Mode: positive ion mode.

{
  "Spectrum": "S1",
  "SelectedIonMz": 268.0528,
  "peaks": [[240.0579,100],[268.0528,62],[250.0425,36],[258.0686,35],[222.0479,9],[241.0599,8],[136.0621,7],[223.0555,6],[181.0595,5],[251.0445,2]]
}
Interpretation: Losses from the precursor: H2O to 250.0425, CO to 240.0579.

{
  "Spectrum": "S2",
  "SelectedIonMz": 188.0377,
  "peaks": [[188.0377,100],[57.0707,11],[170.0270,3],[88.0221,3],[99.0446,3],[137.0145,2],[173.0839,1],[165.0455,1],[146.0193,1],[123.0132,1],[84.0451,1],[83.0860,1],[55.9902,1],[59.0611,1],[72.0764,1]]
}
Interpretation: C7H10NO3S+; most likely C7H9NO3S as [M+H]+. No structure assigned.
Peak formulas, by exact mass: 57.0707 C4H9+ | 84.0451 C4H6NO+ | 88.0221 C3H6NS+ | 99.0446 C5H7O2+ (loss of C2H3NOS) | 170.0270 C7H8NO2S+ (loss of H2O) | 188.0377 precursor

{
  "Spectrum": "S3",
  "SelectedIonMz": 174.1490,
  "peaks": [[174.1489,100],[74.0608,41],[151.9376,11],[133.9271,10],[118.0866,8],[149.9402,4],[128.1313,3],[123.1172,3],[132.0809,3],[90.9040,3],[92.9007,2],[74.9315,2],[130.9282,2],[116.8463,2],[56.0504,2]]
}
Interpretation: [M+H]+ of C9H19NO2; probably CC1(C)CC(O)CC(C)(C)N1O or a near isomer.
Possible structures for C9H19NO2 [M+H]+ (probability): CC1(C)CC(O)CC(C)(C)N1O, p=0.45 | 3,3,7,7-tetramethyloxazepan-5-ol, CC1(C)CC(O)CC(C)(C)ON1, p=0.03 | none of these, p=0.52
Peak formulas, by exact mass: 56.0504 C3H6N+ | 74.0608 C3H8NO+ | 118.0866 C5H12NO2+ (loss of C4H8) | 174.1489 precursor

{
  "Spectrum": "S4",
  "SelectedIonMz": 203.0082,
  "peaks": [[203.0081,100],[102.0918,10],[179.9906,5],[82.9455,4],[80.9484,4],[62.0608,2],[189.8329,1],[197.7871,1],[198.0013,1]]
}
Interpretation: Ion formula C5H9NaO5P+; adduct and structure open. This ion alone may not settle the call.

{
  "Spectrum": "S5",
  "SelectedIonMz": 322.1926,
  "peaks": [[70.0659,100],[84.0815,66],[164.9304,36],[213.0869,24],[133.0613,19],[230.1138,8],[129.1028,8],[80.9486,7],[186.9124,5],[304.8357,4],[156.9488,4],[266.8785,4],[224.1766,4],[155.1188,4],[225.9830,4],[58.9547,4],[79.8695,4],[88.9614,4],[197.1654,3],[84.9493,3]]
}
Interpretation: Fragments with one fitting formula: 129.1028 C6H13N2O+, 84.0815 C5H10N+, 70.0659 C4H8N+. Commonly read as 84.0815 (lysine or pipecolate immonium), 70.0659 (proline immonium), though other structures fit.

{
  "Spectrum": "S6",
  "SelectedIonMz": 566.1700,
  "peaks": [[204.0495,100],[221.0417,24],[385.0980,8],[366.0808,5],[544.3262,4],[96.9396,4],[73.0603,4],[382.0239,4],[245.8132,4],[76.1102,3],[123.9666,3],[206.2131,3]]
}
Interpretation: Formula candidates: C30H27F3N3O3S+ (score 0.35, explains 68%).

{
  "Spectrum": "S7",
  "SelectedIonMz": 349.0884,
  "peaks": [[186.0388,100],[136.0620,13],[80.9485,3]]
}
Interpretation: [2M+Na]+ of C6H5N5O; best candidate, uncertain: Pterin, Nc1nc(O)c2nccnc2n1. This ion alone may not settle the call.
Peak formulas, by exact mass: 136.0620 C5H6N5+ | 186.0388 C6H5N5NaO+

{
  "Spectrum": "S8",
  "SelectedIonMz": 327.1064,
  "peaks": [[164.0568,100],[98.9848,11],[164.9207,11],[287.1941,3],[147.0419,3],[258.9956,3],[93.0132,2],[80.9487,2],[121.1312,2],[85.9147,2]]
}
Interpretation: Ion formula probably C14H16N4NaO4+.

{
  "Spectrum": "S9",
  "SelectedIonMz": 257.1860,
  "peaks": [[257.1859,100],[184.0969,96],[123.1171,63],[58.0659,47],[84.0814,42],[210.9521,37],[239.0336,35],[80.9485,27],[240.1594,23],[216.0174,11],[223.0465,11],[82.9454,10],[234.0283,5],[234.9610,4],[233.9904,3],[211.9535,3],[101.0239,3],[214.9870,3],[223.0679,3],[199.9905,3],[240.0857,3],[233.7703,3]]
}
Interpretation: Formula candidates: C13H25N2O3+ (score 0.93, explains 48%). If right, neutral C13H24N2O3, [M+H]+. If C13H25N2O3+: peaks explained: 240.1594 C13H22NO3+, 184.0969 C9H14NO3+, 123.1171 C9H15+, 84.0814 C5H10N+, 58.0659 C3H8N+. Losses from the precursor: NH3 to 240.1594.

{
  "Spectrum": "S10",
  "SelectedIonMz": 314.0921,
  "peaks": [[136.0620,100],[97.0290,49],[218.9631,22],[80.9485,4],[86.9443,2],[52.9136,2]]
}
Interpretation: C11H16N5O4S+; most likely C11H15N5O4S as [M+H]+. No structure assigned.
Possible structures for C11H15N5O4S [M+H]+ (probability): 5'-Deoxy-5'-(methylsulfinyl)adenosine, C[S+]([O-])CC1OC(n2cnc3c(N)ncnc32)C(O)C1O, p=0.30 | Nc1ncnc2c1ncn2C1OC(COCS)C(O)C1O, p=0.06 | none of these, p=0.64
Peak formulas, by exact mass: 97.0290 C5H5O2+ | 136.0620 C5H6N5+

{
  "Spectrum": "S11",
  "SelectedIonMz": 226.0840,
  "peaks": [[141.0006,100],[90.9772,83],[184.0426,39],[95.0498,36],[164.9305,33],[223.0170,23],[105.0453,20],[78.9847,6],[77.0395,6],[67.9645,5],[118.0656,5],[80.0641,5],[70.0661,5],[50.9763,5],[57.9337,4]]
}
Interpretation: Fragments with one fitting formula: 118.0656 C8H8N+, 105.0453 C6H5N2+, 95.0498 C6H7O+.

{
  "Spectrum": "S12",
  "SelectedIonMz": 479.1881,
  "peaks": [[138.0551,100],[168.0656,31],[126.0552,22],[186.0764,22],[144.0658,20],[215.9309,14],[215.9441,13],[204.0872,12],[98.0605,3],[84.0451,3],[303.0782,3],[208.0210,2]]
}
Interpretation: [M+H-H2O]+ of C19H32N2O13; probably (NAG)(NAM)-None, CC(=O)NC1C(OC2C(CO)OC(O)C(NC(C)=O)C2OC(C)C(=O)O)OC(CO)C(O)C1O or a near isomer.
Possible structures (probability): (NAG)(NAM)-None, CC(=O)NC1C(OC2C(CO)OC(O)C(NC(C)=O)C2OC(C)C(=O)O)OC(CO)C(O)C1O as [M+H-H2O]+, p=0.47 | (NAG)(anNAM)-None, CC(=O)NC1C(OC2C3COC(O3)C(NC(C)=O)C2OC(C)C(=O)O)OC(CO)C(O)C1O as [M+H]+, p=0.07 | beta-MurNAc-(1->4)-GlcpNAc, CC(=O)NC1C(O)OC(CO)C(OC2OC(CO)C(O)C(OC(C)C(=O)O)C2NC(C)=O)C1O as [M+H-H2O]+, p=0.07 | CC(=O)NC1C(OC(=O)C(C)OC2C(O)C(CO)OC(O)C2NC(C)=O)OC(CO)C(O)C1O as [M+H-H2O]+, p=0.03 | none of these, p=0.36
Peak formulas, by exact mass: 126.0552 C6H8NO2+ | 138.0551 C7H8NO2+ | 144.0658 C6H10NO3+ | 168.0656 C8H10NO3+ | 186.0764 C8H12NO4+ | 204.0872 C8H14NO5+

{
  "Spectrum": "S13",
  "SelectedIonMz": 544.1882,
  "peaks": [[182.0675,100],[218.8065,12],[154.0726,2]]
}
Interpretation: No annotation.

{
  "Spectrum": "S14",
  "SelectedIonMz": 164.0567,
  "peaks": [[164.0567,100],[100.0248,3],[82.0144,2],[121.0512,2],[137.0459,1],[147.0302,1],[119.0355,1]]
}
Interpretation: [M+H]+ of C6H5N5O; best candidate, uncertain: Pterin, Nc1nc(O)c2nccnc2n1.
Possible structures for C6H5N5O [M+H]+ (probability): Pterin, Nc1nc(O)c2nccnc2n1, p=0.62 | 6-imino-1-methylpurin-2-one, CN1C(=N)C2=NC=NC2=NC1=O, p=0.05 | N(2)-methylguanine, CNC1=NC(=O)C2=NC=NC2=N1, p=0.03 | none of these, p=0.30
Peak formulas, by exact mass: 119.0355 C5H3N4+ (loss of CH3NO) | 121.0512 C5H5N4+ (loss of HNCO) | 137.0459 C5H5N4O+ (loss of HCN) | 164.0567 precursor

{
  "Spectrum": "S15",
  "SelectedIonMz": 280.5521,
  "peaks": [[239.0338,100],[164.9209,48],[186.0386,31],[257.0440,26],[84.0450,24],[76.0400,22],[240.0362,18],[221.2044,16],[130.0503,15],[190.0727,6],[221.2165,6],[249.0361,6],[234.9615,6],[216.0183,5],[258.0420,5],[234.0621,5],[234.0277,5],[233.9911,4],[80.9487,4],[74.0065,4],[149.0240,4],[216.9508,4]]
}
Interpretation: Fragments with one fitting formula: 76.0400 C2H6NO2+.
